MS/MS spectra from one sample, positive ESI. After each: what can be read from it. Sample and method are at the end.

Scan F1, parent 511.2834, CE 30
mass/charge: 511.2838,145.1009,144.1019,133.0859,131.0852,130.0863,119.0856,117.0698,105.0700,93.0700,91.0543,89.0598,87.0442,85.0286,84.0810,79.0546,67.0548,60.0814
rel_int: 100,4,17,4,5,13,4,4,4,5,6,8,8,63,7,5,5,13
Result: Candidate ion formulas, none certain: C26H43N2O6S+ (score 0.82, explains 100%). If C26H43N2O6S+: fragment formulas: 145.1009 C11H13+, 144.1019 C7H14NO2+, 131.0852 C10H11+, 130.0863 C6H12NO2+, 119.0856 C9H11+, 117.0698 C9H9+, 105.0700 C8H9+, 93.0700 C7H9+, 91.0543 C7H7+, 87.0442 C4H7O2+, 85.0286 C4H5O2+, 84.0810 C5H10N+, 79.0546 C6H7+, 67.0548 C5H7+, 60.0814 C3H10N+. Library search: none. RT 10.2 min.

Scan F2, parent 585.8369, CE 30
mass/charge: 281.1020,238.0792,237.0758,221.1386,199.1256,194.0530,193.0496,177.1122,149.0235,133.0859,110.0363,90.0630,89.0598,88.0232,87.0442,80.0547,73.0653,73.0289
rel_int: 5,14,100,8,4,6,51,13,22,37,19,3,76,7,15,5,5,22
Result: Small ions: 89.0598 C4H9O2+, 87.0442 C4H7O2+, 73.0289 C3H5O2+. Often a marker: 89.0598 (polyethylene glycol unit); isomers are possible. No confident formula. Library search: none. The spectrum may be mixed. RT 10.6 min.

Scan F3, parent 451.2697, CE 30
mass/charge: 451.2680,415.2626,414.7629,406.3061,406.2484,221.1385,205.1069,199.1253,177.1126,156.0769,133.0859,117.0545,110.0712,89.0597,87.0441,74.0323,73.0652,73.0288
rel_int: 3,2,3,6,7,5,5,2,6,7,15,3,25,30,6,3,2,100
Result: Small ions: 156.0769 C6H10N3O2+, 110.0712 C5H8N3+, 89.0597 C4H9O2+, 87.0441 C4H7O2+, 73.0288 C3H5O2+. Often a marker: 110.0712 (histidine immonium), 89.0597 (polyethylene glycol unit); isomers are possible. No confident formula. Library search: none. RT 9.9 min.

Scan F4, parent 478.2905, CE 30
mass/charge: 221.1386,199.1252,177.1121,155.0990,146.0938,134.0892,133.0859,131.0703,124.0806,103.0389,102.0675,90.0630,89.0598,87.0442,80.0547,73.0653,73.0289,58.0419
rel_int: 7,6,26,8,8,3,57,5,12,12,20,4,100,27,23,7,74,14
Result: Small ions: 131.0703 C6H11O3+, 103.0389 C4H7O3+, 89.0598 C4H9O2+, 87.0442 C4H7O2+, 73.0653 C4H9O+, 73.0289 C3H5O2+. Often a marker: 89.0598 (polyethylene glycol unit); isomers are possible. No confident formula. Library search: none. The spectrum may be mixed. RT 10.3 min.

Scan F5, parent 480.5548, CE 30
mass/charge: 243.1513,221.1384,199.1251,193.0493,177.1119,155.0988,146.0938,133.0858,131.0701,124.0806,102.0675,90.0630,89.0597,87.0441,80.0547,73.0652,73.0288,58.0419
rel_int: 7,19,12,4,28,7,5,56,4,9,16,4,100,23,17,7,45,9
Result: Small ions: 89.0597 C4H9O2+, 87.0441 C4H7O2+, 73.0652 C4H9O+, 73.0288 C3H5O2+. Often a marker: 89.0597 (polyethylene glycol unit); isomers are possible. No confident formula. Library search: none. The spectrum may be mixed. RT 10.2 min.

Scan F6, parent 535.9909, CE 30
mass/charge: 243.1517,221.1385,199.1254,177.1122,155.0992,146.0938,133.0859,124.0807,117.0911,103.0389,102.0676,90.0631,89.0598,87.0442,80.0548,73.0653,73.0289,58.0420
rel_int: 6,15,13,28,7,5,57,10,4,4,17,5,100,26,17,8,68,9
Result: Small ions: 89.0598 C4H9O2+, 87.0442 C4H7O2+, 73.0653 C4H9O+, 73.0289 C3H5O2+. Often a marker: 89.0598 (polyethylene glycol unit); isomers are possible. No confident formula. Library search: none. The spectrum may be mixed. RT 10.5 min.

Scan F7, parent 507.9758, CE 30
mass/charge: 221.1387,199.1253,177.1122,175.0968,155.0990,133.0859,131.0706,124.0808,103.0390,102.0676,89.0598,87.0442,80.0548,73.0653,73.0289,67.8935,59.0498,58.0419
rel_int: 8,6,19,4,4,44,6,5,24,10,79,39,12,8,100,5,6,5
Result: Small ions: 131.0706 C6H11O3+, 103.0390 C4H7O3+, 89.0598 C4H9O2+, 87.0442 C4H7O2+, 73.0653 C4H9O+, 73.0289 C3H5O2+, 59.0498 C3H7O+. Often a marker: 89.0598 (polyethylene glycol unit); isomers are possible. No confident formula. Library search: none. The spectrum may be mixed. RT 10.4 min.

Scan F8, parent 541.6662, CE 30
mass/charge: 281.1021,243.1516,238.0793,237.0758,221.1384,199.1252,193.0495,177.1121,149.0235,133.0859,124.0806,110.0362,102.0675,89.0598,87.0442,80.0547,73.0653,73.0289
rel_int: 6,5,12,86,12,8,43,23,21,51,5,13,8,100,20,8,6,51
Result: Small ions: 89.0598 C4H9O2+, 87.0442 C4H7O2+, 73.0653 C4H9O+, 73.0289 C3H5O2+. Often a marker: 89.0598 (polyethylene glycol unit); isomers are possible. No confident formula. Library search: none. The spectrum may be mixed. RT 10.5 min.

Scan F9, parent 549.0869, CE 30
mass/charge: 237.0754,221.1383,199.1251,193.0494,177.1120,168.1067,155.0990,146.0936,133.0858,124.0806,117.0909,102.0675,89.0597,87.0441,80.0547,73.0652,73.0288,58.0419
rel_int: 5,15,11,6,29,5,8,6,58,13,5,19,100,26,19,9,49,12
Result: Small ions: 89.0597 C4H9O2+, 87.0441 C4H7O2+, 73.0652 C4H9O+, 73.0288 C3H5O2+. Often a marker: 89.0597 (polyethylene glycol unit); isomers are possible. Candidate ion formulas, none certain: C16H27N2O15P2+ (score 0.08, explains 90%). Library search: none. The spectrum may be mixed. RT 10.6 min.

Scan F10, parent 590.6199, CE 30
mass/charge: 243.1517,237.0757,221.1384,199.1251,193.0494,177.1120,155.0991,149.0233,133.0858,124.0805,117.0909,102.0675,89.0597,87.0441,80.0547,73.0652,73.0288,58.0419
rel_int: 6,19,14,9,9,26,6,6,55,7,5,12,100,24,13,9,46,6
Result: Small ions: 117.0909 C6H13O2+, 89.0597 C4H9O2+, 87.0441 C4H7O2+, 73.0652 C4H9O+, 73.0288 C3H5O2+. Often a marker: 89.0597 (polyethylene glycol unit); isomers are possible. No confident formula. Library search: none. The spectrum may be mixed. RT 10.7 min.

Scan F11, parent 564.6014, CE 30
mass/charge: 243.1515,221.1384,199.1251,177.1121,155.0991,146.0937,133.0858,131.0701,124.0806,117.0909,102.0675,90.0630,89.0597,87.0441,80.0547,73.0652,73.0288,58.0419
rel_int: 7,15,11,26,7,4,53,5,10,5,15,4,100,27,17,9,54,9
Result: Small ions: 117.0909 C6H13O2+, 89.0597 C4H9O2+, 87.0441 C4H7O2+, 73.0652 C4H9O+, 73.0288 C3H5O2+. Often a marker: 89.0597 (polyethylene glycol unit); isomers are possible. No confident formula. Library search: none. The spectrum may be mixed. RT 10.6 min.

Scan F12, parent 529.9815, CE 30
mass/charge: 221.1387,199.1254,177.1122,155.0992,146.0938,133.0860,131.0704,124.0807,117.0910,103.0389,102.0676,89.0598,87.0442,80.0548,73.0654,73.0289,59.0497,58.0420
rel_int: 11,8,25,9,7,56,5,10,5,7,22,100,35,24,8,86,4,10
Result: Small ions: 103.0389 C4H7O3+, 89.0598 C4H9O2+, 87.0442 C4H7O2+, 73.0654 C4H9O+, 73.0289 C3H5O2+. Often a marker: 89.0598 (polyethylene glycol unit); isomers are possible. No confident formula. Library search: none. The spectrum may be mixed. RT 10.5 min.

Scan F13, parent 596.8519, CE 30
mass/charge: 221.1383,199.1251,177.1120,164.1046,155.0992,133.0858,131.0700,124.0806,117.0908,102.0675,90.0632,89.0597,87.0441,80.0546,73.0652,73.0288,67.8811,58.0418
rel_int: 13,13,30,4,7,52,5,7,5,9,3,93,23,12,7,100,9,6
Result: Small ions: 117.0908 C6H13O2+, 89.0597 C4H9O2+, 87.0441 C4H7O2+, 73.0652 C4H9O+, 73.0288 C3H5O2+. Often a marker: 89.0597 (polyethylene glycol unit); isomers are possible. No confident formula. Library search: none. The spectrum may be mixed. RT 9.9 min.

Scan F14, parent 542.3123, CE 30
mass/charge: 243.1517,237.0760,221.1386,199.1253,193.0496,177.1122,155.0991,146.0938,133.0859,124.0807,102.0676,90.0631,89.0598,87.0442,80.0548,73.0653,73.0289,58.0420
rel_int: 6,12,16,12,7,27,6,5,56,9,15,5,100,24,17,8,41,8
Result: Small ions: 89.0598 C4H9O2+, 87.0442 C4H7O2+, 73.0653 C4H9O+, 73.0289 C3H5O2+. Often a marker: 89.0598 (polyethylene glycol unit); isomers are possible. No confident formula. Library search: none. The spectrum may be mixed. RT 10.5 min.

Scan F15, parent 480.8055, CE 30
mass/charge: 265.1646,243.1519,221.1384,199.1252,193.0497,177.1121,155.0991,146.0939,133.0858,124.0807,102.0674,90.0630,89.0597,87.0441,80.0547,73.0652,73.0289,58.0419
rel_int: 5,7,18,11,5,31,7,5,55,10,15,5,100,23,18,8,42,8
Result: Small ions: 89.0597 C4H9O2+, 87.0441 C4H7O2+, 73.0652 C4H9O+, 73.0289 C3H5O2+. Often a marker: 89.0597 (polyethylene glycol unit); isomers are possible. No confident formula. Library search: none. The spectrum may be mixed. RT 10.2 min.

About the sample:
MS platform: Thermo Scientific Q Exactive Plus
